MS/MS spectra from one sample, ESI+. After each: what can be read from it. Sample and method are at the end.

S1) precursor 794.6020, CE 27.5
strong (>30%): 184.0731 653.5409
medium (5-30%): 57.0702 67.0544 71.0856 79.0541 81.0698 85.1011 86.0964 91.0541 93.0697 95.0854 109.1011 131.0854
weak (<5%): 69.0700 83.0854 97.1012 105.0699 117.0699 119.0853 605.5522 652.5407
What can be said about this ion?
Tentatively the lipid PC O-38:5 (C46H84NO7P, [M+H]+). (p = 0.60) The spectrum may be mixed. RT = 1123 s.
Peaks: 57.0702 = C4H9+ | 67.0544 = C5H7+ | 71.0856 = C5H11+ | 79.0541 = C6H7+ | 81.0698 = C6H9+ | 85.1011 = C6H13+ | 86.0964 = C5H12N+ | 91.0541 = C7H7+ | 93.0697 = C7H9+ | 95.0854 = C7H11+ | 97.1012 = C7H13+ | 109.1011 = C8H13+ | 131.0854 = C10H11+ | 652.5407 = C39H75NO4P+

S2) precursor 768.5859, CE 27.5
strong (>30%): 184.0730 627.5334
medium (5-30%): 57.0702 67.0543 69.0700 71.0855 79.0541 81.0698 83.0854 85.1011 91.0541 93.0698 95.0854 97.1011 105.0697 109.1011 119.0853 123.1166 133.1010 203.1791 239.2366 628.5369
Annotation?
Tentative composition C44H83NO7P+. Likely class: Glycerophospholipids. A better scan would help confirm this. (p = 0.81) The spectrum may be mixed. RT = 1112 s.
Peaks: 57.0702 = C4H9+ | 67.0543 = C5H7+ | 69.0700 = C5H9+ | 71.0855 = C5H11+ | 79.0541 = C6H7+ | 81.0698 = C6H9+ | 83.0854 = C6H11+ | 85.1011 = C6H13+ | 91.0541 = C7H7+ | 93.0698 = C7H9+ | 95.0854 = C7H11+ | 97.1011 = C7H13+ | 105.0697 = C8H9+ | 109.1011 = C8H13+ | 119.0853 = C9H11+ | 123.1166 = C9H15+ | 133.1010 = C10H13+ | 203.1791 = C15H23+ | 239.2366 = C16H31O+ | 627.5334 = C41H71O4+

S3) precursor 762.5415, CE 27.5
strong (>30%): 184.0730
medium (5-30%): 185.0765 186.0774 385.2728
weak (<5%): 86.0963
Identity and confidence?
Tentative composition C44H77NO7P+. Likely class: Glycerophospholipids. (p = 0.78) The spectrum may be mixed. RT = 1121 s.
Peaks: 385.2728 = C25H37O3+

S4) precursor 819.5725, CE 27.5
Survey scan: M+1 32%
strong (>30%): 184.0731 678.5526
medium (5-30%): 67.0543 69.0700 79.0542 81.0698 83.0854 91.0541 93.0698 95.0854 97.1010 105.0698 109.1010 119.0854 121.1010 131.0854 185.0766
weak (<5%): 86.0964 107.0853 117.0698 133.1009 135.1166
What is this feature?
The ion is C47H81NO8P+. Likely class: Glycerophospholipids. The selected precursor is its M+1 isotope peak. (p = 0.92). RT = 1109 s

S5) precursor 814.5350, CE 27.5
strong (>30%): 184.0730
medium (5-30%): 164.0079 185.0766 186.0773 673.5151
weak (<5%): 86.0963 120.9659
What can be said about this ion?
Tentative composition C45H78NNaO8P+. Likely class: Glycerophospholipids. (p = 0.78) The spectrum may be mixed. RT = 1122 s.
Peaks: 164.0079 = C2H8NNaO4P+ | 673.5151 = C43H70NaO4+

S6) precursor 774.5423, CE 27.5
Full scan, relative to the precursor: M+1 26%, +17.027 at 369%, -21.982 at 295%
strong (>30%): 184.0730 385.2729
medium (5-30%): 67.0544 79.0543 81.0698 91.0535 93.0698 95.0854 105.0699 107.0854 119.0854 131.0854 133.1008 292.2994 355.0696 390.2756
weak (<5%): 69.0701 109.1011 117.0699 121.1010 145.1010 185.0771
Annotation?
Tentative composition C43H78NNaO7P+. Likely class: Glycerophospholipids. Another ion of the same compound would help confirm this. (p = 0.85). RT = 1117 s.
Peaks: 67.0544 = C5H7+ | 79.0543 = C6H7+ | 81.0698 = C6H9+ | 91.0535 = C7H7+ | 93.0698 = C7H9+ | 95.0854 = C7H11+ | 105.0699 = C8H9+ | 107.0854 = C8H11+ | 109.1011 = C8H13+ | 119.0854 = C9H11+ | 121.1010 = C9H13+ | 131.0854 = C10H11+ | 133.1008 = C10H13+ | 145.1010 = C11H13+ | 292.2994 = C20H38N+ | 385.2729 = C25H37O3+

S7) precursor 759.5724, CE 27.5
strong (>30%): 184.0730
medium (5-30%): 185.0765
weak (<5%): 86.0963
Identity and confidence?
Probably PC 34:2, C42H80NO8P, as [M+H]+. The selected precursor is its M+1 isotope peak. (p = 0.88) The spectrum may be mixed. RT = 1126 s

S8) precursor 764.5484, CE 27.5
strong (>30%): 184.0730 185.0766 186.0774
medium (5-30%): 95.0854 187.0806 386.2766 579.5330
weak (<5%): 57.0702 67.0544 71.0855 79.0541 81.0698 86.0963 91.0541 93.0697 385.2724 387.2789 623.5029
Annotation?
Tentative composition C44H77NO7P+. The selected precursor is its M+2 isotope peak. (p = 0.59) The spectrum may be mixed. RT = 1112 s

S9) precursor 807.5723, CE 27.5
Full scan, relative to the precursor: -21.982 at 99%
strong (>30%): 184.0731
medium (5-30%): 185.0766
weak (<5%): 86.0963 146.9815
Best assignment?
Tentatively the lipid PC 38:6 (C46H80NO8P, [M+H]+). The selected precursor is its M+1 isotope peak. (p = 0.60). RT = 1118 s

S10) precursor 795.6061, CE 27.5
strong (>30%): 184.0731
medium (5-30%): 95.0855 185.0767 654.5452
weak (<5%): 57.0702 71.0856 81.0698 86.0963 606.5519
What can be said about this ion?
Probably PC O-38:5, C46H84NO7P, as [M+H]+. The selected precursor is its M+1 isotope peak. (p = 0.76) The spectrum may be mixed. RT = 1123 s

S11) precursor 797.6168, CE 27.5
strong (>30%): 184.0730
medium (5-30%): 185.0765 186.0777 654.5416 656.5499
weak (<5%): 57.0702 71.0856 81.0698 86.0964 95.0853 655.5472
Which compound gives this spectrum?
Tentative composition C45H86N2O7P+. Another ion of the same compound would help confirm this. (p = 0.66). RT = 1113 s.
Peaks: 86.0964 = C5H12N+ | 95.0853 = C7H11+ | 654.5416 = C35H77NO7P+

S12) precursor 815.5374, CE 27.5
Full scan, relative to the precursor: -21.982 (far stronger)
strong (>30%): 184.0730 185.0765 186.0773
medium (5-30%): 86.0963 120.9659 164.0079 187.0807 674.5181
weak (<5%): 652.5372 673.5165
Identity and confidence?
Tentative composition C45H78NNaO8P+. The selected precursor is its M+1 isotope peak. (p = 0.76). RT = 1111 s

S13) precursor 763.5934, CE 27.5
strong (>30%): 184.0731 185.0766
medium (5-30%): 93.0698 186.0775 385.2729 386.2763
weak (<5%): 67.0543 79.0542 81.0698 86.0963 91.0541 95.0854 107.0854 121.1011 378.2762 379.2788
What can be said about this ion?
Tentative composition C41H84N2O8P+. (p = 0.68) The spectrum may be mixed. RT = 1115 s.
Peaks: 67.0543 = C5H7+ | 79.0542 = C6H7+ | 81.0698 = C6H9+ | 93.0698 = C7H9+ | 95.0854 = C7H11+ | 378.2762 = C19H41NO4P+ | 385.2729 = C25H37O3+

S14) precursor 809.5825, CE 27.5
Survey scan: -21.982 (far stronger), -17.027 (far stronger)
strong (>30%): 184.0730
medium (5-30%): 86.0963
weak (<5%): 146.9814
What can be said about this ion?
Tentative composition C45H82N2O8P+. Another ion of the same compound would help confirm this. (p = 0.70). RT = 1122 s.
Peaks: 86.0963 = C5H12N+

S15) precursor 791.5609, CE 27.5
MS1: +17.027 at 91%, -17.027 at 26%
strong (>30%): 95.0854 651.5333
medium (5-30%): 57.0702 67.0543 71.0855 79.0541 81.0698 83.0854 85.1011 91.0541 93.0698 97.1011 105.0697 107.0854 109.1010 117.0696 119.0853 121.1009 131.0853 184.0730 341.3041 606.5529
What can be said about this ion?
Probably PC 34:2;O2, C42H80NO10P, as [M+H]+. The selected precursor is its M+1 isotope peak. (p = 0.79). RT = 1124 s

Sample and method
MS platform: Thermo Q Exactive Orbitrap
Study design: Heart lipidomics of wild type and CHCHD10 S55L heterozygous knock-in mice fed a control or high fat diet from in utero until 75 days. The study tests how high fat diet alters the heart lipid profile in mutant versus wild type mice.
This injection: run type: pooled QC; method: positive mode; sample source: Heart; chromatography: Reversed phase; Imtakt Cadenza CD-C18 (150 x 2.1mm, 3um); treatment: Control Diet
Dataset: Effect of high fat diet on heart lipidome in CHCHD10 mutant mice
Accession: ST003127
